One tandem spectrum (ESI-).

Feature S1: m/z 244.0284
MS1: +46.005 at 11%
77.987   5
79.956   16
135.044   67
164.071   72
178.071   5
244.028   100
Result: C9H10NO5S-; most likely C9H11NO5S as [M-H]-. No structure assigned. Confidence 0.75. Observed at 1.8 min. CE 57.
Fragment ions: 135.044 C8H7O2- | 164.071 C9H10NO2- | 244.028 precursor

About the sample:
Acquired on: Thermo Q Exactive HF hybrid Orbitrap
Sample: material: bacterial growth medium; medium: Brain Heart Infusion; run type: medium control; chromatography: HILIC; ACQUITY UPLC BEH Amide (150 x 2.1mm,1.7um)
Title: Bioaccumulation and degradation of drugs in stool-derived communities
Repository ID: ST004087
